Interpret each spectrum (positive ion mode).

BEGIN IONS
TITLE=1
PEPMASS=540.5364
540.535 100 C34H70NO3+ (precursor)
537.354 5
537.275 8
522.515 5
478.337 11
337.213 7
301.292 8
300.290 42 C18H38NO2+
284.301 10
283.293 8
282.281 33 C18H36NO+
270.280 6 C17H36NO+
264.272 9 C18H34N+
142.029 13
END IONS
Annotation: Ion formula probably C34H70NO3+. A better scan would help confirm this. RT 610 s.

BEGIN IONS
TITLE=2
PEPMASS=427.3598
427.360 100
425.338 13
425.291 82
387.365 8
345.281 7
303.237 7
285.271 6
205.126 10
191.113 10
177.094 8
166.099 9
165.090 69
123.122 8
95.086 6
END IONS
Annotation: Ion formula probably C29H47O2+. A better scan would help confirm this. RT 610 s.

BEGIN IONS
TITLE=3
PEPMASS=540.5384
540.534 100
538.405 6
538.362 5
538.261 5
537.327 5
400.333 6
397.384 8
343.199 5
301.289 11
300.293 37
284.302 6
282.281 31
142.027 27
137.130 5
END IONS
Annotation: Ion formula probably C34H70NO3+. A better scan would help confirm this. RT 610 s.

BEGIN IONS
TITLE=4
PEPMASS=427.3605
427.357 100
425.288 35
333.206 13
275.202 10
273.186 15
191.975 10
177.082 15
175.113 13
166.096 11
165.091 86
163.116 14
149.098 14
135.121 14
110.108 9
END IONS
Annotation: Ion formula probably C29H47O2+. A better scan would help confirm this. RT 614 s.

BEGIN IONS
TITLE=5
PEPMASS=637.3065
637.308 100 C33H51O8P2+ (precursor)
583.244 3
582.247 22
581.245 71 C29H43O8P2+ loss of C4H8
526.188 6
525.180 21 C25H35O8P2+
469.123 3 C21H27O8P2+
394.090 4
393.085 25 C15H23O8P2+
338.028 4
337.027 26
239.049 4
175.018 5
147.120 14 C11H15+
END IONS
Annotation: Ion formula probably C33H51O8P2+. RT 615 s.
Chance of each structure for C33H50O8P2 [M+H]+: CC(C)(C)c1ccc(OP2(=O)OCC3(CO2)COP(=O)(Oc2ccc(C(C)(C)C)cc2C(C)(C)C)OC3)c(C(C)(C)C)c1: 0.47 | other: 0.53

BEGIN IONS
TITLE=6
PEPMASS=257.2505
257.249 100 C16H33O2+ (precursor)
219.214 11
210.132 10
191.182 9 C14H23+ loss of C2H10O2
153.128 14
133.082 10
111.082 8 C7H11O+
103.078 11
93.071 8 C7H9+
89.059 22
85.101 9 C6H13+
END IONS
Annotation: Ion formula probably C16H33O2+. A better scan would help confirm this. RT 616 s.
Chance of each structure for C16H32O2 [M+H]+: Methyl pentadecanoate, CCCCCCCCCCCCCCC(=O)OC: 0.16 | Ethyl myristate, CCCCCCCCCCCCCC(=O)OCC: 0.04 | Palmitic acid, CCCCCCCCCCCCCCCC(=O)O: 0.03 | other: 0.77

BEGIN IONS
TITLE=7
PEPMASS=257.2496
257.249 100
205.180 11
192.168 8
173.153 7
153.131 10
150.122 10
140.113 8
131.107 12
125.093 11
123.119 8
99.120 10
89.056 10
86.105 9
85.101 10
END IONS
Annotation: Ion formula probably C16H33O2+. A better scan would help confirm this. RT 617 s.

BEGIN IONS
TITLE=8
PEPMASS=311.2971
311.299 100 C20H39O2+ (precursor)
265.255 89 C18H33O+ loss of C2H6O
247.244 42 C18H31+ loss of C2H8O2
227.202 18 C14H27O2+ loss of C6H12
163.149 20 C12H19+
157.122 13 C9H17O2+
153.126 12
149.136 24
135.118 15 C10H15+
121.097 13
111.120 13
109.100 25
97.103 19 C7H13+
95.087 21 C7H11+
END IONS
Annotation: C20H39O2+; most likely C20H38O2 as [M+H]+. No structure assigned. Likely class: Fatty Acyls. RT 622 s.

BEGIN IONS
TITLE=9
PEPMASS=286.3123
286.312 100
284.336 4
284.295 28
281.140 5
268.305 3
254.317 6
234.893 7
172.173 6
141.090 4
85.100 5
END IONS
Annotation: Ion formula probably C18H40NO+. A better scan would help confirm this. RT 624 s.

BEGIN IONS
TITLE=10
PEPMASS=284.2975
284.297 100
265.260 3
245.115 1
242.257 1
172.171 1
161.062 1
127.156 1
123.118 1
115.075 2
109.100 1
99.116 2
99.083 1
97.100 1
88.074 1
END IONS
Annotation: Ion formula probably C18H38NO+. A better scan would help confirm this. RT 626 s.

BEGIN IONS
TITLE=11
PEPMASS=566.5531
566.553 100 C36H72NO3+ (precursor)
564.538 6
564.446 4
564.266 4
563.335 6
563.262 7
478.323 3
409.242 4
337.202 4
301.295 11
300.294 31 C18H38NO2+
282.282 30 C18H36NO+
281.983 3
81.071 4 C6H9+
END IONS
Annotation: Ion formula probably C36H72NO3+. A better scan would help confirm this. RT 626 s.

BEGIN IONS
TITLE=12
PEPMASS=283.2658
266.261 26
265.256 100 C18H33O+ loss of H2O
247.248 47
213.187 16 C13H25O2+ loss of C5H10
185.158 21
181.156 16
163.160 15
139.113 29 C9H15O+
135.119 20 C10H15+
129.093 22 C7H13O2+
121.102 17 C9H13+
111.080 31 C7H11O+
97.105 22
85.104 23 C6H13+
END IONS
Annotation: Ion formula probably C18H35O2+. RT 628 s.
Chance of each structure for C18H34O2 [M+H]+: 5-tetradecyloxolan-2-one, CCCCCCCCCCCCCCC1CCC(=O)O1: 0.07 | 6-tridecyloxan-2-one, CCCCCCCCCCCCCC1CCCC(=O)O1: 0.05 | other: 0.88

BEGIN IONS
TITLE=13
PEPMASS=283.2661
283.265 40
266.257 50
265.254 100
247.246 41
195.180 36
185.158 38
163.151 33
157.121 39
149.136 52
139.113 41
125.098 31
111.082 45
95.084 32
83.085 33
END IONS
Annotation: Composition C18H35O2+; not identified further. A better scan would help confirm this. RT 629 s.

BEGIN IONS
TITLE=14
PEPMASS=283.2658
265.255 76 C18H33O+ loss of H2O
247.246 94 C18H31+ loss of 2 H2O
227.200 41 C14H27O2+ loss of C4H8
199.176 43
195.177 42 C13H23O+ loss of C5H12O
185.155 100 C11H21O2+ loss of C7H14
157.130 77
149.135 46 C11H17+
139.119 39
121.102 53 C9H13+
97.063 49
88.079 37
85.100 73 C6H13+
83.084 51 C6H11+
END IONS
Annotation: Ion formula probably C18H35O2+. RT 630 s.

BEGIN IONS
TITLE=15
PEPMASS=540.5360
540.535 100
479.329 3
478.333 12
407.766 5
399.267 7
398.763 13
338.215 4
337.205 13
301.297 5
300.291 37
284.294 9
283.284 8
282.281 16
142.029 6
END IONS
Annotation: Ion formula probably C34H70NO3+. RT 631 s.

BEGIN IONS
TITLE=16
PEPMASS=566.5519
566.552 100 C36H72NO3+ (precursor)
564.271 5
563.433 3
563.267 4
422.766 4
310.309 7
301.295 9
300.290 28 C18H38NO2+
283.280 12
282.283 24 C18H36NO+
270.280 5 C17H36NO+
265.262 4
135.121 5
123.122 4
END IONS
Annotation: Ion formula probably C36H72NO3+. RT 632 s.
Chance of each structure for C36H71NO3 [M+H]+: CCCCCCCCCCCCCCCCCC(=O)NCCCCCCCCCCCCCCCCCC(=O)O: 0.10 | other: 0.90

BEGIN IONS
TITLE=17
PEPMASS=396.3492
396.348 70 C24H46NO3+ (precursor)
378.334 13
350.297 8
337.215 13
331.226 8
280.160 9
265.249 8
199.083 7
132.104 100 C6H14NO2+
125.131 8
107.086 8 C8H11+
95.082 8
87.101 15
86.098 22 C5H12N+
END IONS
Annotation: A weak lead: FA 18:1 amide of leucine, C24H45NO3, [M+H]+. RT 633 s.

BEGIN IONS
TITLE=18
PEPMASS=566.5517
566.553 100 C36H72NO3+ (precursor)
563.464 4
563.428 9
563.264 7
310.315 9 C20H40NO+
301.299 8
300.290 39 C18H38NO2+
283.284 8
282.283 25 C18H36NO+
279.233 5 C18H31O2+
270.277 4
264.276 5
252.271 4 C17H34N+
109.103 5 C8H13+
END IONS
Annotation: Ion formula probably C36H72NO3+. RT 634 s.
Chance of each structure for C36H71NO3 [M+H]+: CCCCCCCCCCCCCCCCCC(=O)NCCCCCCCCCCCCCCCCCC(=O)O: 0.21 | other: 0.79

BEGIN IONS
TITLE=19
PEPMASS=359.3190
357.198 9
343.317 13
341.310 79 C21H41O3+ loss of H2O
268.269 7
267.269 100 C18H35O+ loss of C3H8O3
179.181 6 C13H23+
149.014 6
111.121 7
110.094 7
108.091 7
97.103 16 C7H13+
95.087 12 C7H11+
85.100 12 C6H13+
83.086 10 C6H11+
END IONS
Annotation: A weak lead: MG 18:0, C21H42O4, [M+H]+. RT 635 s.

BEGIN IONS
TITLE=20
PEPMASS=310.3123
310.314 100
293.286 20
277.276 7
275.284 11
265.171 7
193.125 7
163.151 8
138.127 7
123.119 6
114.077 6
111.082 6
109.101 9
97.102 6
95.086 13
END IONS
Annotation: Ion formula probably C20H40NO+. RT 635 s.

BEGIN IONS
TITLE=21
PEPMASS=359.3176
359.313 7
342.315 12
341.309 93 C21H41O3+ loss of H2O
268.276 20
267.270 100 C18H35O+ loss of C3H8O3
250.262 9
249.261 7 C18H33+
125.133 6 C9H17+
123.119 11 C9H15+
109.102 15 C8H13+
97.101 12 C7H13+
95.086 10 C7H11+
85.101 14 C6H13+
74.992 6
END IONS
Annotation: Probably MG 18:0, C21H42O4, as [M+H]+. RT 637 s.

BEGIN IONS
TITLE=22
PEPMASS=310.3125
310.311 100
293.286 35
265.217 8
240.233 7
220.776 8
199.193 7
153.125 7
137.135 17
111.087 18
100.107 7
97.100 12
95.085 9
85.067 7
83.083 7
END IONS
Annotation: A weak lead: FA 20:1 amide, C20H39NO, [M+H]+. RT 637 s.

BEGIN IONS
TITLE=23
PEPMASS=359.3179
357.278 6
342.313 28
341.306 85 C21H41O3+ loss of H2O
285.277 12
268.277 11
267.272 100 C18H35O+ loss of C3H8O3
165.164 7 C12H21+
125.132 7 C9H17+
123.118 12 C9H15+
109.103 8 C8H13+
97.101 10 C7H13+
95.084 10
85.102 8 C6H13+
75.042 13
END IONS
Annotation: A weak lead: MG 18:0, C21H42O4, [M+H]+. RT 638 s.

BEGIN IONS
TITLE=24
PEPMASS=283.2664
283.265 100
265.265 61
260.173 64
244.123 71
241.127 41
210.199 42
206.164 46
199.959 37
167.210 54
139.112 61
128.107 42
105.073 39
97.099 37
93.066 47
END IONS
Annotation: Composition C18H35O2+; not identified further. A better scan would help confirm this. Some main peaks are unassigned, so the spectrum may be mixed. RT 640 s.

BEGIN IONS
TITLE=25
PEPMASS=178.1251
178.123 100 C11H16NO+ (precursor)
171.946 6
119.049 23 C8H7O+ loss of C3H9N
END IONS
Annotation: Ion formula probably C11H16NO+. A better scan would help confirm this. RT 645 s.

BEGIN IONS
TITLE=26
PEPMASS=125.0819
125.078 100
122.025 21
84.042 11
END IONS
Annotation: Ion formula probably C5H9N4+. A better scan would help confirm this. RT 645 s.

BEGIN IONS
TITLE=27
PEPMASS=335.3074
335.308 100 C21H39N2O+ (precursor)
333.332 7
333.277 5
321.288 5
317.297 38 C21H37N2+ loss of H2O
312.715 5
230.119 5
205.199 5 C15H25+
162.115 5
147.122 4
139.087 14 C7H11N2O+
138.081 8
135.091 7 C8H11N2+
109.099 11
END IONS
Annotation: Ion formula probably C21H39N2O+. A better scan would help confirm this. RT 647 s.

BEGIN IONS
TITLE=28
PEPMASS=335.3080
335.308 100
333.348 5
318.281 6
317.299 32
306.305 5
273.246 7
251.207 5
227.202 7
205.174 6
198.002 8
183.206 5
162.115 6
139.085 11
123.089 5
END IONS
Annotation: Ion formula probably C21H39N2O+. A better scan would help confirm this. RT 648 s.

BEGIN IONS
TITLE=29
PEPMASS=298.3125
298.315 100 C19H40NO+ (precursor)
283.175 4
279.240 4
264.265 3
257.269 20
257.147 3
256.266 100 C16H34NO+ loss of C3H6
168.106 4
165.090 4
158.160 3
158.082 2
150.078 3
144.141 4 C8H18NO+
85.092 5
END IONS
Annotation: C19H40NO+; most likely C19H39NO as [M+H]+. No structure assigned. A better scan would help confirm this. RT 648 s.
Chance of each structure for C19H39NO [M+H]+: Palmitoylisopropylamide, CCCCCCCCCCCCCCCC(=O)NC(C)C: 0.30 | Hexadecanoic acid propylamide, CCCCCCCCCCCCCCCC(=O)NCCC: 0.03 | other: 0.67

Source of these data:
Organism or sample type: Mus musculus
Instrument: maXis
Treatment: high-fat diet
Health: NASH, HCC, CD8KO
Method: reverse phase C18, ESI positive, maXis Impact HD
Time: 11 months
Extract: ethanol-water (9:1)
Material: feces
Strain: C57Bl/6
Genotype: Cd8a knockout
Antibiotics: none
Title: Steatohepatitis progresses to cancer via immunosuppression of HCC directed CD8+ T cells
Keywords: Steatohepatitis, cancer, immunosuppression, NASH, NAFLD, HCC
